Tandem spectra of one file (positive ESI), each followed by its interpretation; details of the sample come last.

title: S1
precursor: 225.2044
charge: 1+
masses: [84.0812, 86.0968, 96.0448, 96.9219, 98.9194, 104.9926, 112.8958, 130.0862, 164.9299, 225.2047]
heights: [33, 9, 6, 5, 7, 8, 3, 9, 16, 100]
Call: Ion formula C10H26N4Na+; adduct and structure open. This ion alone may not settle the call. Eluted at 18 s.

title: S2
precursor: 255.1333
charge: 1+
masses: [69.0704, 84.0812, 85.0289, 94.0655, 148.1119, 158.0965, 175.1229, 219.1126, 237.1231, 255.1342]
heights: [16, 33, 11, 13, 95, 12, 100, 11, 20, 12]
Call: [M+H]+ of C12H18N2O4; best candidate, uncertain: pyrraline, NC(CCCCn1c(C=O)ccc1CO)C(=O)O. Class: Carboxylic acids and derivatives. (p = 0.68). Eluted at 54 s.
Peak assignments: 69.0704 = C5H9+ | 84.0812 = C5H10N+ | 85.0289 = C4H5O2+ | 94.0655 = C6H8N+ | 148.1119 = C10H14N+ | 158.0965 = C11H12N+ (loss of CH7NO4) | 175.1229 = C11H15N2+ (loss of CH4O4) | 219.1126 = C12H15N2O2+ (loss of 2 H2O) | 237.1231 = C12H17N2O3+ (loss of H2O) | 255.1342 = C12H19N2O4+ precursor
Candidates for C12H18N2O4 [M+H]+, with the chance of each: pyrraline, NC(CCCCn1c(C=O)ccc1CO)C(=O)O, p=0.68 | NC(CCCCc1cc(CO)[nH]c1C=O)C(=O)O, p=0.04 | none of these, p=0.28

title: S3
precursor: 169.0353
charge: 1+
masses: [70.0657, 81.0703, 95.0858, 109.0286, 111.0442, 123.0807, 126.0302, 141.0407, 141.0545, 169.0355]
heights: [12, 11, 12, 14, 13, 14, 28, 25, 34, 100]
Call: Ion formula C5H5N4O3+; adduct and structure open. Eluted at 48 s.

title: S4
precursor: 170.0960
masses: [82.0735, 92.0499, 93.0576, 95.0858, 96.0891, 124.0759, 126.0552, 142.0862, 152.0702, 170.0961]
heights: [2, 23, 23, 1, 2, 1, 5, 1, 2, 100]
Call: Ion formula C12H12N+; adduct and structure open. Class: Benzene and substituted derivatives. This scan alone may not settle the call. (p = 0.98). Eluted at 9 s.
Peak assignments: 92.0499 = C6H6N+ (loss of C6H6) | 93.0576 = C6H7N+• | 170.0961 = C12H12N+ precursor

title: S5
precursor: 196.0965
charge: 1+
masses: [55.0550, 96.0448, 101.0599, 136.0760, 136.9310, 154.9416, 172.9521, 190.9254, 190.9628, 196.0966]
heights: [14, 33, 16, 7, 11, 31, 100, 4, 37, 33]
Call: Ion formula C10H14NO3+; adduct and structure open. Some main peaks are unassigned, so the spectrum may be mixed. Eluted at 29 s.

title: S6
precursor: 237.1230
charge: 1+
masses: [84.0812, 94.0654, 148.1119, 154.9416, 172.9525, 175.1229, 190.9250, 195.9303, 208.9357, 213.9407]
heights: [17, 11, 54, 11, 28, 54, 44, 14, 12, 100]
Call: Best ion formula, uncertain: C12H17N2O3+. This ion alone may not settle the call. Some main peaks are unassigned, so the spectrum may be mixed. Eluted at 61 s.

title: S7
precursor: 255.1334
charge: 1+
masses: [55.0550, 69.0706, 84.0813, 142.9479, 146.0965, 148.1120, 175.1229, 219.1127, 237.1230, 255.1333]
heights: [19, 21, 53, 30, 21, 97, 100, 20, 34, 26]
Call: [M+H]+ of C12H18N2O4; best candidate, uncertain: pyrraline, NC(CCCCn1c(C=O)ccc1CO)C(=O)O. (p = 0.53). Eluted at 33 s.
Peak assignments: 55.0550 = C4H7+ | 69.0706 = C5H9+ | 84.0813 = C5H10N+ | 146.0965 = C10H12N+ | 148.1120 = C10H14N+ | 175.1229 = C11H15N2+ (loss of CH4O4) | 219.1127 = C12H15N2O2+ (loss of 2 H2O) | 237.1230 = C12H17N2O3+ (loss of H2O) | 255.1333 = C12H19N2O4+ precursor
Candidates for C12H18N2O4 [M+H]+, with the chance of each: pyrraline, NC(CCCCn1c(C=O)ccc1CO)C(=O)O, p=0.53 | none of these, p=0.47

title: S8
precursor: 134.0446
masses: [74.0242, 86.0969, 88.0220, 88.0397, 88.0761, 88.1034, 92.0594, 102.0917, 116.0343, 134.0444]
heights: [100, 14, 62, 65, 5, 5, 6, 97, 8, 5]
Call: [M+H]+ of C4H7NO4: Aspartic acid, NC(CC(=O)O)C(=O)O. Eluted at 35 s.

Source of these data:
Source: Golden Syrian hamster
Acquired on: Q Exactive Plus
Preparation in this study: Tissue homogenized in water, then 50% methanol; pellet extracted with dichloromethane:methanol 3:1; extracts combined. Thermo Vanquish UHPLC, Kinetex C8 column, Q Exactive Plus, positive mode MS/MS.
Sample metadata: treatment: no antibiotics; health: infected with Leishmania donovani; method: C8 column, positive mode, Q Exactive Plus; material: gut
Data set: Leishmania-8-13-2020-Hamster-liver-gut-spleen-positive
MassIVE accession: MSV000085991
